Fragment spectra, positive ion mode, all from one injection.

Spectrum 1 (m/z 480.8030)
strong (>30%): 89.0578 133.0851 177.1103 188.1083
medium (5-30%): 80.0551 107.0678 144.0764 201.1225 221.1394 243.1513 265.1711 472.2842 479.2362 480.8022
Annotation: Unknown. Retention 3.4 min.

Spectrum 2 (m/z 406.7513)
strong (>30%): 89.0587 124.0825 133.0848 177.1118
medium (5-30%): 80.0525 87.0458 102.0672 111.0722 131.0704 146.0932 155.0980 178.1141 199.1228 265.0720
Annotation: Small ions: 131.0704 C6H11O3+, 89.0587 C4H9O2+. Retention 3.3 min.

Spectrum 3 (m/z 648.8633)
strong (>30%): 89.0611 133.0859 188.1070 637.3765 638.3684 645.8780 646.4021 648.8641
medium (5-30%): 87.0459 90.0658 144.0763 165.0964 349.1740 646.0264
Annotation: Small ions: 144.0763 C5H10N3O2+, 133.0859 C6H13O3+. Retention 3.7 min.

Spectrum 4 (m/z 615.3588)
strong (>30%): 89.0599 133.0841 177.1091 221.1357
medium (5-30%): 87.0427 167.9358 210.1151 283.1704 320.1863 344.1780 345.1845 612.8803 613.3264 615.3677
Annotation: Best ion formula, uncertain: C28H55O14+. This ion alone may not settle the call. Much of the strong signal is not assigned to this ion. Retention 3.6 min.

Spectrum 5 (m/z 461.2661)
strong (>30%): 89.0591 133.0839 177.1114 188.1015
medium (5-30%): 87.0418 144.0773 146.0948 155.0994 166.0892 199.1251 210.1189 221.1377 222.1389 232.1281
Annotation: Small ions: 89.0591 C4H9O2+. Retention 3.4 min.

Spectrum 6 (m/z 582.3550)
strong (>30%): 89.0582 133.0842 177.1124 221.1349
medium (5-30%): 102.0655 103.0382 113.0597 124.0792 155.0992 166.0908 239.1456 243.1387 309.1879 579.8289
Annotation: Small ions: 103.0382 C4H7O3+, 102.0655 C3H8N3O+. Retention 3.6 min.

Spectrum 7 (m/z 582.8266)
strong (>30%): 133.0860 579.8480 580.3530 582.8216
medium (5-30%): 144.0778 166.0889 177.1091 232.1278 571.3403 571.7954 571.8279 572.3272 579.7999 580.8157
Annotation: Small ions: 133.0860 C6H13O3+. Retention 3.6 min.

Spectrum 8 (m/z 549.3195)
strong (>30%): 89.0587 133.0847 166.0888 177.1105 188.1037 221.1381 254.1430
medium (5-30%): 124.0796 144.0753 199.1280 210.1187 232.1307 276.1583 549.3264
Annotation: Small ions: 89.0587 C4H9O2+. Retention 3.5 min.

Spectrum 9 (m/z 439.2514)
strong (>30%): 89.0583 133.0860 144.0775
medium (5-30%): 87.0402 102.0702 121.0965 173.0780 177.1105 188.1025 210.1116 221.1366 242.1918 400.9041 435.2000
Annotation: Best ion formula, uncertain: C20H39O10+. This scan alone may not settle the call. Retention 3.3 min.

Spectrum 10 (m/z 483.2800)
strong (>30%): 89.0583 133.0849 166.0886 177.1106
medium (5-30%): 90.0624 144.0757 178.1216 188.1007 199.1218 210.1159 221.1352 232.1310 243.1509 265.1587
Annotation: Small ions: 144.0757 C5H10N3O2+. Retention 3.4 min.

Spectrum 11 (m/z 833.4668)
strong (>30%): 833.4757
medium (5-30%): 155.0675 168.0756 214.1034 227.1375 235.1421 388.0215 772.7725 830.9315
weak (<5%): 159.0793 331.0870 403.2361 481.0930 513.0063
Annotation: Best ion formula, uncertain: C36H74NaO19+. This ion alone may not settle the call. Retention 3.3 min.

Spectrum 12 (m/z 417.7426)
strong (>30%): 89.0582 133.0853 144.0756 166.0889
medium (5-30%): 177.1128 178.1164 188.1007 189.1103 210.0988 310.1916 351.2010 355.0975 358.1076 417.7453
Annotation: Small ions: 144.0756 C5H10N3O2+. Retention 3.3 min.

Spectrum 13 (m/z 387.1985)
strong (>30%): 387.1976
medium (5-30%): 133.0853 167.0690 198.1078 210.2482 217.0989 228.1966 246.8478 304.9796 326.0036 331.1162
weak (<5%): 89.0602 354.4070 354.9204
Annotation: Best ion formula, uncertain: C17H32NaO8+. This ion alone may not settle the call. Retention 3.6 min.

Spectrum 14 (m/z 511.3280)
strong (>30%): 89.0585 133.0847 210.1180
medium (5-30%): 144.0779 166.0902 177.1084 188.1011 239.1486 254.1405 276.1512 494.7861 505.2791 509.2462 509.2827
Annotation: Best ion formula, uncertain: C28H47O8+. This scan alone may not settle the call. Retention 3.5 min.

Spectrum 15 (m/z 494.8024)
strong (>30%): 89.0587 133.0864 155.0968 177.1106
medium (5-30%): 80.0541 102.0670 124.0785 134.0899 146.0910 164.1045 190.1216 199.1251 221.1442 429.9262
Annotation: Small ions: 133.0864 C6H13O3+, 89.0587 C4H9O2+. Retention 3.4 min.

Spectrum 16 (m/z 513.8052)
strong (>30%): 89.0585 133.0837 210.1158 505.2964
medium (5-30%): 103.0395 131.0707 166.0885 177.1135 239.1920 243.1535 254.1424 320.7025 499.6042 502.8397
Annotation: Small ions: 131.0707 C6H11O3+, 103.0395 C4H7O3+, 89.0585 C4H9O2+. Retention 3.5 min.

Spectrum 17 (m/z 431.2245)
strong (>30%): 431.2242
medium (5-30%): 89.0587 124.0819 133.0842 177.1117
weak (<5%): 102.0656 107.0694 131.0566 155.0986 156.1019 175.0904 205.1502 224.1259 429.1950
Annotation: Composition C19H36NaO9+; not identified further. This ion alone may not settle the call. Retention 3.7 min.

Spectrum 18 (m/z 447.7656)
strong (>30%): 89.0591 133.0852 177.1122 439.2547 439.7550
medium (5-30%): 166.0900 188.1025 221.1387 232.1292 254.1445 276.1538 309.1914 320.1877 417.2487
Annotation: Small ions: 89.0591 C4H9O2+. Retention 3.3 min.

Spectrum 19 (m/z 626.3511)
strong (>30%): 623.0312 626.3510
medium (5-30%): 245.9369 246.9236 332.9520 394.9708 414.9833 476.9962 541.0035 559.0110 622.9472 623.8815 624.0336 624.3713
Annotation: Best ion formula, uncertain: C30H53NNaO11+. This ion alone may not settle the call. Much of the strong signal is not assigned to this ion. Retention 3.6 min.

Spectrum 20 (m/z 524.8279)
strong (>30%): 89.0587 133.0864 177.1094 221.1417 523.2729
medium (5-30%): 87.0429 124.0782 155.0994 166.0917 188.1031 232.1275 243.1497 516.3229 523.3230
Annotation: Small ions: 133.0864 C6H13O3+, 89.0587 C4H9O2+, 87.0429 C4H7O2+. Retention 3.5 min.

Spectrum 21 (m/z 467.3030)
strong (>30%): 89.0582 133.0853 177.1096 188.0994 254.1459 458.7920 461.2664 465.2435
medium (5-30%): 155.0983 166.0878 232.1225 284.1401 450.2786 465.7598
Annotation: Best ion formula, uncertain: C26H43O7+. This scan alone may not settle the call. Much of the strong signal is not assigned to this ion. Retention 3.4 min.

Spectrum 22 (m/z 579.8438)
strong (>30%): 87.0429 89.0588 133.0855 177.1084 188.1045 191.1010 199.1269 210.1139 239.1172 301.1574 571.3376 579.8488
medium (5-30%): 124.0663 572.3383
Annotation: Small ions: 89.0588 C4H9O2+, 87.0429 C4H7O2+. Retention 3.6 min.

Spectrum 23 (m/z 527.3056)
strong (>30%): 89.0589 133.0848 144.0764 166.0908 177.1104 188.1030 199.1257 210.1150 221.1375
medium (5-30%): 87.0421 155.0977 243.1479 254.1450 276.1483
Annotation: Best ion formula, uncertain: C24H47O12+. This scan alone may not settle the call. Retention 3.5 min.

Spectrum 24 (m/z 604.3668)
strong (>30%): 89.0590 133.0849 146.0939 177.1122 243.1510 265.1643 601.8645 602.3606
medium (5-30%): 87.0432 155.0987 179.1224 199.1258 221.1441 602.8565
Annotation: Best ion formula, uncertain: C30H54NO11+. This scan alone may not settle the call. Retention 3.6 min.
Fragment ions: 87.0432 C4H7O2+; 89.0590 C4H9O2+; 133.0849 C6H13O3+; 177.1122 C8H17O4+; 265.1643 C12H25O6+

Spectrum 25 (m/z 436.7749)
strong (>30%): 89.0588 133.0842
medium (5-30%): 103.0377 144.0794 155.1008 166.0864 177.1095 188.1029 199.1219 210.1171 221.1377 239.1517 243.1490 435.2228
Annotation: Small ions: 89.0588 C4H9O2+. Retention 3.3 min.

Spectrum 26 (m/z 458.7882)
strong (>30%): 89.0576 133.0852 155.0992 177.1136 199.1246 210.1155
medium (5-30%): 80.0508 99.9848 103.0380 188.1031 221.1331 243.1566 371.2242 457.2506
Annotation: Small ions: 103.0380 C4H7O3+. Retention 3.4 min.

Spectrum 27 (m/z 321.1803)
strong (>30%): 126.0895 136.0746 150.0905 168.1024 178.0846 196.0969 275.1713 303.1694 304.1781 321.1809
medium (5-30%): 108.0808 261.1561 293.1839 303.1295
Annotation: Likely formula C17H24N2O4 ([M+H]+, ion C17H25N2O4+). Retention 3.5 min.
Fragment ions: 108.0808 C7H10N+; 136.0746 C8H10NO+ loss of C9H15NO3; 150.0905 C9H12NO+ loss of C8H13NO3; 168.1024 C9H14NO2+ loss of C8H11NO2; 196.0969 C10H14NO3+ loss of C7H11NO; 293.1839 C16H25N2O3+ loss of CO; 303.1694 C17H23N2O3+ loss of H2O; 304.1781 C17H24N2O3+•; 321.1809 precursor

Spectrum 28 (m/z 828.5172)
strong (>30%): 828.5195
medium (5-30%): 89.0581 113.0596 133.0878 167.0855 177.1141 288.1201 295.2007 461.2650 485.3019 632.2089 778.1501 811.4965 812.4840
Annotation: Best ion formula, uncertain: C36H78NO19+. This scan alone may not settle the call. Retention 3.3 min.

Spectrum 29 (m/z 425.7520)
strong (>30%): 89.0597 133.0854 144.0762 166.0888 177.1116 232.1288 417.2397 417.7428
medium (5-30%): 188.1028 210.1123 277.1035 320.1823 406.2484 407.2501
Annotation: Small ions: 144.0762 C5H10N3O2+, 89.0597 C4H9O2+. Retention 3.3 min.

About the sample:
Sample origin: Homo sapiens
MS platform: maXis impact HD
Preparation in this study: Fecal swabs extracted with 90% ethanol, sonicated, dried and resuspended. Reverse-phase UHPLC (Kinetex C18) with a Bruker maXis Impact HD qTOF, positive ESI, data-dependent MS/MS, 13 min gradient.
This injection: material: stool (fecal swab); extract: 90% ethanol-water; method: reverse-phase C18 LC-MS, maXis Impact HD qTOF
Study: American Gut Phase 1 - Metabolomics
Tags: human, stool, fecal, metabolome
